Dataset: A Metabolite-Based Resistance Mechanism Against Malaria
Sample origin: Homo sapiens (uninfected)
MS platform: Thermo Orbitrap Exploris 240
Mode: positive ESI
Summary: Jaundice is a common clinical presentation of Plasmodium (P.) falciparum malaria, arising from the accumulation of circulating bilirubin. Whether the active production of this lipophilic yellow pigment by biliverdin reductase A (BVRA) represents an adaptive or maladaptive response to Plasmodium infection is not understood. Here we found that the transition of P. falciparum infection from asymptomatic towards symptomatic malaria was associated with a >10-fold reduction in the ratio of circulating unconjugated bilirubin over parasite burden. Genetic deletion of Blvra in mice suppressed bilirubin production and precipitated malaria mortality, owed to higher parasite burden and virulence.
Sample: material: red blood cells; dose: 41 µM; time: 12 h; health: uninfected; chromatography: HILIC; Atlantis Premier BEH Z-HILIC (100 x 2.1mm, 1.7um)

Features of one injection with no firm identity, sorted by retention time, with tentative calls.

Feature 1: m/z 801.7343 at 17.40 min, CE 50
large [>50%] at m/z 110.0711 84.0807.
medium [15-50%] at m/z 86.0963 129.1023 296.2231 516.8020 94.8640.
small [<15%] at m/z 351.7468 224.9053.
Small ions: 129.1023 C6H13N2O+, 110.0711 C5H8N3+, 86.0963 C5H12N+, 84.0807 C5H10N+. Often a marker: 110.0711 (histidine immonium), 86.0963 (leucine or isoleucine immonium), 84.0807 (lysine or pipecolate immonium); isomers are possible. The spectrum may be mixed.

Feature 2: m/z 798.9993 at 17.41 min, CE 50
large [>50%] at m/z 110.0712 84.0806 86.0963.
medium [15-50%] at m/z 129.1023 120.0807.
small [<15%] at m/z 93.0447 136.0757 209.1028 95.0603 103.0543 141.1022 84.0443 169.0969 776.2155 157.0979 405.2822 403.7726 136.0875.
Small ions: 141.1022 C7H13N2O+, 136.0757 C8H10NO+, 129.1023 C6H13N2O+, 120.0807 C8H10N+, 110.0712 C5H8N3+, 103.0543 C8H7+, 95.0603 C5H7N2+, 93.0447 C5H5N2+, 86.0963 C5H12N+, 84.0806 C5H10N+. Often a marker: 120.0807 (phenylalanine immonium), 110.0712 (histidine immonium), 86.0963 (leucine or isoleucine immonium); isomers are possible. The spectrum may be mixed.

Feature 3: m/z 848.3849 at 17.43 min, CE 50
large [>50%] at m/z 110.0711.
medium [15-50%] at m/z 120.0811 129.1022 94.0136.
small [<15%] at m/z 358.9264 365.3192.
Small ions: 129.1022 C6H13N2O+, 120.0811 C8H10N+, 110.0711 C5H8N3+. Often a marker: 120.0811 (phenylalanine immonium), 110.0711 (histidine immonium); isomers are possible.

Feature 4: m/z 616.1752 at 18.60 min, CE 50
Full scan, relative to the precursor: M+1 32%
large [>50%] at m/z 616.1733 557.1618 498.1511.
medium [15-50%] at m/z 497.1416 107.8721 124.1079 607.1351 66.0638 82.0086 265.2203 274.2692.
Ranked ion formulas (unconfirmed): C35H29F3NO4S+ (61% of fragment height).

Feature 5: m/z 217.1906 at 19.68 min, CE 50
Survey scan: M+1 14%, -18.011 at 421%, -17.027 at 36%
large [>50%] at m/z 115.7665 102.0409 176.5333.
Ion formula probably C11H25N2O2+. Another ion of the same compound would help confirm this. Some main peaks are unassigned, so the spectrum may be mixed.
